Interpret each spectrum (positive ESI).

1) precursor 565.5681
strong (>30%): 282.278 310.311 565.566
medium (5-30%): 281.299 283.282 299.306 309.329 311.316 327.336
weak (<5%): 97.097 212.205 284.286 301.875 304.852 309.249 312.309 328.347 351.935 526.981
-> [M+H]+ of C36H72N2O2; probably N-[2-(hexadecanoylamino)ethyl]octadecanamide, CCCCCCCCCCCCCCCCCC(=O)NCCNC(=O)CCCCCCCCCCCCCCC or a near isomer. Confidence 0.71. RT = 441 s.
Peaks:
282.278: C18H36NO+
299.306: C18H39N2O+
310.311: C20H40NO+
327.336: C20H43N2O+
565.566: precursor
Possible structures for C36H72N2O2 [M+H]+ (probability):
N-[2-(hexadecanoylamino)ethyl]octadecanamide, CCCCCCCCCCCCCCCCCC(=O)NCCNC(=O)CCCCCCCCCCCCCCC: 71%
none of these: 29%

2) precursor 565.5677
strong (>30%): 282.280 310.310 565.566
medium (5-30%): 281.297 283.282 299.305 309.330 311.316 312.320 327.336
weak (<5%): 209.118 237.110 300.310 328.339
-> [M+H]+ of C36H72N2O2; probably N-[2-(hexadecanoylamino)ethyl]octadecanamide, CCCCCCCCCCCCCCCCCC(=O)NCCNC(=O)CCCCCCCCCCCCCCC or a near isomer. Confidence 0.71. RT = 442 s.
Peaks:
282.280: C18H36NO+
299.305: C18H39N2O+
310.310: C20H40NO+
327.336: C20H43N2O+
565.566: precursor
Possible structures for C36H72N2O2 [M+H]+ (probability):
N-[2-(hexadecanoylamino)ethyl]octadecanamide, CCCCCCCCCCCCCCCCCC(=O)NCCNC(=O)CCCCCCCCCCCCCCC: 71%
none of these: 29%

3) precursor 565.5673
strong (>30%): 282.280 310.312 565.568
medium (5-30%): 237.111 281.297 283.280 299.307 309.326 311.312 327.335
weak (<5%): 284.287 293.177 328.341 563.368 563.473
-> [M+H]+ of C36H72N2O2; probably N-[2-(hexadecanoylamino)ethyl]octadecanamide, CCCCCCCCCCCCCCCCCC(=O)NCCNC(=O)CCCCCCCCCCCCCCC or a near isomer. Confidence 0.72. RT = 442 s.
Peaks:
281.297: C18H37N2+
282.280: C18H36NO+
299.307: C18H39N2O+
309.326: C20H41N2+
310.312: C20H40NO+
327.335: C20H43N2O+
565.568: precursor
Possible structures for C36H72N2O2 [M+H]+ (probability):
N-[2-(hexadecanoylamino)ethyl]octadecanamide, CCCCCCCCCCCCCCCCCC(=O)NCCNC(=O)CCCCCCCCCCCCCCC: 72%
none of these: 28%

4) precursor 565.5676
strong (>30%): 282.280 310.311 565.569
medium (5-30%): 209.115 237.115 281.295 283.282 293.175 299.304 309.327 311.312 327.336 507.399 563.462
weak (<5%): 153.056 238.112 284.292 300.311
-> [M+H]+ of C36H72N2O2; probably N-[2-(hexadecanoylamino)ethyl]octadecanamide, CCCCCCCCCCCCCCCCCC(=O)NCCNC(=O)CCCCCCCCCCCCCCC or a near isomer. Confidence 0.71. RT = 444 s.
Peaks:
281.295: C18H37N2+
282.280: C18H36NO+
284.292: C18H38NO+
299.304: C18H39N2O+
309.327: C20H41N2+
310.311: C20H40NO+
327.336: C20H43N2O+
565.569: precursor
Possible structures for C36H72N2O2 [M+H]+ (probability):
N-[2-(hexadecanoylamino)ethyl]octadecanamide, CCCCCCCCCCCCCCCCCC(=O)NCCNC(=O)CCCCCCCCCCCCCCC: 71%
none of these: 29%

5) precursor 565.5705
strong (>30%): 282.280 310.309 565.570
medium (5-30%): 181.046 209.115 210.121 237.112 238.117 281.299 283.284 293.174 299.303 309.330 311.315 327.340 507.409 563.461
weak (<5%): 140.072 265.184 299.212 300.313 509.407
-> [M+H]+ of C36H72N2O2; a weak lead is N-[2-(hexadecanoylamino)ethyl]octadecanamide, CCCCCCCCCCCCCCCCCC(=O)NCCNC(=O)CCCCCCCCCCCCCCC or something close to it. This scan alone may not settle the call. Confidence 0.69. RT = 446 s.
Peaks:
282.280: C18H36NO+
299.303: C18H39N2O+
310.309: C20H40NO+
565.570: precursor
Possible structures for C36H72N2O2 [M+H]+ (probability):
N-[2-(hexadecanoylamino)ethyl]octadecanamide, CCCCCCCCCCCCCCCCCC(=O)NCCNC(=O)CCCCCCCCCCCCCCC: 69%
none of these: 31%

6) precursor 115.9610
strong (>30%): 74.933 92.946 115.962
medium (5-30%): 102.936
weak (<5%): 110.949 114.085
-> Reads as inorganic or metal-containing ion. Confidence 0.80. RT = 447 s

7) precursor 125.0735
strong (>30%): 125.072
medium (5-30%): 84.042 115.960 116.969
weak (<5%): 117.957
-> Reads as inorganic or metal-containing ion. This scan alone may not settle the call. Confidence 0.78. RT = 447 s

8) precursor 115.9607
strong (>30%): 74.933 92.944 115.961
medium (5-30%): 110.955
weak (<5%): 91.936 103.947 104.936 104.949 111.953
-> Reads as inorganic or metal-containing ion. Confidence 0.80. RT = 448 s

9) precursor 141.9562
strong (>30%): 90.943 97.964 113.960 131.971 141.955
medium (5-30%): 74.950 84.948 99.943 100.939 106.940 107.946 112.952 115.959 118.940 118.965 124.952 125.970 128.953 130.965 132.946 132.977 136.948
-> Reads as inorganic or metal-containing ion. Confidence 0.80. RT = 452 s

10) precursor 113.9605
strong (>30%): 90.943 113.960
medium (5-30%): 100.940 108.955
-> Reads as inorganic or metal-containing ion. Confidence 0.80. RT = 453 s

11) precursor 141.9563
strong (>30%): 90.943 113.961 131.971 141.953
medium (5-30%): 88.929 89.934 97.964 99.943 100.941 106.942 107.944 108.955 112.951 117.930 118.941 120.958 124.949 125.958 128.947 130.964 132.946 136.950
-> Reads as inorganic or metal-containing ion. Confidence 0.80. RT = 453 s

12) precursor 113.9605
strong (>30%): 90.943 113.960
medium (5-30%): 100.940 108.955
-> Reads as inorganic or metal-containing ion. Confidence 0.80. RT = 454 s

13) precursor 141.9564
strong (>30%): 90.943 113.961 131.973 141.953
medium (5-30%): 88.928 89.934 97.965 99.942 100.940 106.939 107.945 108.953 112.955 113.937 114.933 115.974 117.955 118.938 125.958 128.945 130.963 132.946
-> Reads as inorganic or metal-containing ion. Confidence 0.80. RT = 454 s

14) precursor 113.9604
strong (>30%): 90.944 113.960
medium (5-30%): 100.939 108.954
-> Reads as inorganic or metal-containing ion. Confidence 0.80. RT = 455 s

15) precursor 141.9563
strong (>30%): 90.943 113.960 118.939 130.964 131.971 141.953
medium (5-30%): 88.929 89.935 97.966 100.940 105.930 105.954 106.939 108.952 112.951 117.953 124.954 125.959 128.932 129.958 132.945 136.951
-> Reads as inorganic or metal-containing ion. Confidence 0.80. RT = 455 s

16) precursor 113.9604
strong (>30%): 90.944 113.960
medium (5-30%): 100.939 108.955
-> Reads as inorganic or metal-containing ion. Confidence 0.80. RT = 455 s

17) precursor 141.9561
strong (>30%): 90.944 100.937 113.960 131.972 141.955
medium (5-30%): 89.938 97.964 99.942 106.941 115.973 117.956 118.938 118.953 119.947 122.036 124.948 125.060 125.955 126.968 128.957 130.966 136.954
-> Reads as inorganic or metal-containing ion. Confidence 0.80. RT = 456 s

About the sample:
Sample origin: Homo sapiens
Acquired on: maXis
Sample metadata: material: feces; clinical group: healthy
Title: DrugMetabolism
